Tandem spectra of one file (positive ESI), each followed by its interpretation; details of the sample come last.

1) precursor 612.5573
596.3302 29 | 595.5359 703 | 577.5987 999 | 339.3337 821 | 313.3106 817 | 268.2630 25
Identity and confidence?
Ion formula C37H74NO5+; adduct and structure open. This scan alone may not settle the call. Eluted at 23.4 min.

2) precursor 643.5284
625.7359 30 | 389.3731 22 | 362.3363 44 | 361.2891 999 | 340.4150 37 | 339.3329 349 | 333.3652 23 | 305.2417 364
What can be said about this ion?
Ion formula probably C39H72NaO5+. This scan alone may not settle the call. Eluted at 23.5 min.

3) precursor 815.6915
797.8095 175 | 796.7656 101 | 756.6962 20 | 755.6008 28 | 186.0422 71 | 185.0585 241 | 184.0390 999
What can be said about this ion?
Tentatively the lipid SM 42:2;O2 (C47H93N2O6P, [M+H]+). What was isolated is the M+2 isotope of that ion. Eluted at 23.4 min.

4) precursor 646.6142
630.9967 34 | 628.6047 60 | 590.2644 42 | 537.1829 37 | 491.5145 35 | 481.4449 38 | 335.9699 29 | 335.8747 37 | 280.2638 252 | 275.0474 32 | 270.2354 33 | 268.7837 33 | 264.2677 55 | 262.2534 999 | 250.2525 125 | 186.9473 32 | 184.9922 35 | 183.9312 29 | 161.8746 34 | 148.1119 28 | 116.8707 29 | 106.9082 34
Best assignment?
Likely formula C42H79NO3 ([M+H]+, ion C42H80NO3+). This scan alone may not settle the call. Eluted at 23.8 min.
Annotated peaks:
- m/z 628.6047 C42H78NO2+ loss of H2O
- m/z 280.2638 C18H34NO+
- m/z 262.2534 C18H32N+
- m/z 250.2525 C17H32N+

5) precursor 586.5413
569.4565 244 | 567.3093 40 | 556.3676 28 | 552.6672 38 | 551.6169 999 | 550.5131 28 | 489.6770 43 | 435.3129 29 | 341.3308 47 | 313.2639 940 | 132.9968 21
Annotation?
Ion formula probably C35H72NO5+. Some main peaks are unassigned, so the spectrum may be mixed. Eluted at 23.4 min.

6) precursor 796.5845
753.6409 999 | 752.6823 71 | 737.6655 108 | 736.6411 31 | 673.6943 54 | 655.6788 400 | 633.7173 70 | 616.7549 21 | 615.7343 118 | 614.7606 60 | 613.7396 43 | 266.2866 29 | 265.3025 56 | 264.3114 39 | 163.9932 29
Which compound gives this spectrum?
Ion formula probably C43H84NNaO8P+. This scan alone may not settle the call. Some main peaks are unassigned, so the spectrum may be mixed. Eluted at 23.6 min.

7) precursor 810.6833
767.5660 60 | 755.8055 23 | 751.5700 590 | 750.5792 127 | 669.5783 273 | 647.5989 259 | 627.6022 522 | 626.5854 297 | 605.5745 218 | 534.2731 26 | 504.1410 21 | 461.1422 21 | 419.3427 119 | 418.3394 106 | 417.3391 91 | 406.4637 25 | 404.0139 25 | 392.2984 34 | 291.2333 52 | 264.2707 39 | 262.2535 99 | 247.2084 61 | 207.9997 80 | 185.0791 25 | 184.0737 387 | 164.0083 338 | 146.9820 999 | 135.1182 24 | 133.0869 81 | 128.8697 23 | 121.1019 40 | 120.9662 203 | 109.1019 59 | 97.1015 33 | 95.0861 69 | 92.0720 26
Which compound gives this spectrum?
Small ions: 109.1019 C8H13+, 95.0861 C7H11+. Eluted at 23.8 min.

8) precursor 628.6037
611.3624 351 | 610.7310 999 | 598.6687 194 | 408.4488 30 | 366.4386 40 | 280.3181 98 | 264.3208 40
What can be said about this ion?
Ion formula C42H78NO2+; adduct and structure open. This scan alone may not settle the call. Some main peaks are unassigned, so the spectrum may be mixed. Eluted at 23.8 min.

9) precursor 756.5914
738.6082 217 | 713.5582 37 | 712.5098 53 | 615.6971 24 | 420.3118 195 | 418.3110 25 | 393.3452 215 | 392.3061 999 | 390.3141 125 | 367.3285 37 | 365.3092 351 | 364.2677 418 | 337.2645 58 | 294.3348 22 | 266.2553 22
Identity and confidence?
Ion formula probably C43H83NO7P+. Likely class: Glycerophospholipids. Eluted at 23.4 min.
Annotated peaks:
- m/z 420.3118 C25H42NO4+
- m/z 390.3141 C21H45NO3P+
- m/z 365.3092 C26H39N+•

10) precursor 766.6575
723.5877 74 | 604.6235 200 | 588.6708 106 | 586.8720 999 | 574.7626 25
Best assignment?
Ion formula C46H88NO7+; adduct and structure open. This scan alone may not settle the call. Some main peaks are unassigned, so the spectrum may be mixed. Eluted at 23.7 min.

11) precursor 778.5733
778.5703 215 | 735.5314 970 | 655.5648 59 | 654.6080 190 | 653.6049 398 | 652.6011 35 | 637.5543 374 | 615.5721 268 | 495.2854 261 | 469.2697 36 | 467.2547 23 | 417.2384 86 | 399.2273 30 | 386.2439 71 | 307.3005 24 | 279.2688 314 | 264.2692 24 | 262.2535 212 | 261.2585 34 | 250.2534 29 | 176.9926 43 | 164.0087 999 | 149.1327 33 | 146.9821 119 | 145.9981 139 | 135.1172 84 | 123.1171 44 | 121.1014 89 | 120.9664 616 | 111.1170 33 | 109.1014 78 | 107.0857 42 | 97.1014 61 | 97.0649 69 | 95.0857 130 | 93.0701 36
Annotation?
Likely formula C43H82NO7P ([M+Na]+, ion C43H82NNaO7P+). Likely class: Glycerophospholipids. Eluted at 23.3 min.
Annotated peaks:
- m/z 778.5703 C43H82NNaO7P+ precursor
- m/z 735.5314 C41H77NaO7P+ loss of C2H5N
- m/z 655.5648 C41H76NaO4+
- m/z 615.5721 C41H75O3+
- m/z 495.2854 C25H45NaO6P+
- m/z 417.2384 C19H39NaO6P+
- m/z 386.2439 C18H38NNaO4P+
- m/z 279.2688 C19H35O+
- m/z 262.2535 C18H32N+
- m/z 176.9926 C3H7NaO5P+
- m/z 164.0087 C2H8NNaO4P+
- m/z 146.9821 C2H5NaO4P+
- m/z 145.9981 C2H6NNaO3P+
- m/z 135.1172 C10H15+
- m/z 123.1171 C9H15+
- m/z 121.1014 C9H13+
- m/z 109.1014 C8H13+
- m/z 107.0857 C8H11+
- m/z 97.1014 C7H13+
- m/z 97.0649 C6H9O+
- m/z 95.0857 C7H11+

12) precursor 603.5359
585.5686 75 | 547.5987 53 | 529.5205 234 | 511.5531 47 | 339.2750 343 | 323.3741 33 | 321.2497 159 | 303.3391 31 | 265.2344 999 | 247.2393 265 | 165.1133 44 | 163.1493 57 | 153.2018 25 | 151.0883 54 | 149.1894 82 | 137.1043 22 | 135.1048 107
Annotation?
Ion formula probably C39H71O4+. This scan alone may not settle the call. Some main peaks are unassigned, so the spectrum may be mixed. Eluted at 23.5 min.

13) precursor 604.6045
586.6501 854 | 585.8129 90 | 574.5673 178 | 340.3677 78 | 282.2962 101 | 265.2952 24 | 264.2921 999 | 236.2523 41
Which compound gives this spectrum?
Ion formula probably C40H78NO2+. This scan alone may not settle the call. Some main peaks are unassigned, so the spectrum may be mixed. Eluted at 23.7 min.

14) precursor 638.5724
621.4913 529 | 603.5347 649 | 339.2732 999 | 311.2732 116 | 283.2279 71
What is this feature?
Ion formula probably C39H76NO5+. Some main peaks are unassigned, so the spectrum may be mixed. Eluted at 23.5 min.

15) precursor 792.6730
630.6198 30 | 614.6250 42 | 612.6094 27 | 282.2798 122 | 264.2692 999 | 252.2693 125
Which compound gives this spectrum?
Probably HexCer 42:2;O2, C48H91NO8, as [M+H-H2O]+. Eluted at 23.6 min.
Annotated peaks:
- m/z 614.6250 C42H80NO+
- m/z 282.2798 C18H36NO+
- m/z 264.2692 C18H34N+
- m/z 252.2693 C17H34N+

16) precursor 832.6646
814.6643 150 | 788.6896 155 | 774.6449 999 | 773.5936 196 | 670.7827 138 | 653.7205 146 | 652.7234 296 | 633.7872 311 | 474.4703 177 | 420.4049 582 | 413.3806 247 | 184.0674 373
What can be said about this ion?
Ion formula probably C48H91NNaO8+. Another ion of the same compound would help confirm this. Eluted at 23.6 min.

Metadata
Source: Homo sapiens
Instrument: LTQ Orbitrap Velos
Study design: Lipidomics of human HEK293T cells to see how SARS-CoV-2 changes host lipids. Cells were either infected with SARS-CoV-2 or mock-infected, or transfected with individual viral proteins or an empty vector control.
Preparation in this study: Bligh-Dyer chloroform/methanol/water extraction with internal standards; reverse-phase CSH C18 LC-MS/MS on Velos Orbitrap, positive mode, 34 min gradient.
Material: cells
Strain: HEK293T
Time: 48 h
Title: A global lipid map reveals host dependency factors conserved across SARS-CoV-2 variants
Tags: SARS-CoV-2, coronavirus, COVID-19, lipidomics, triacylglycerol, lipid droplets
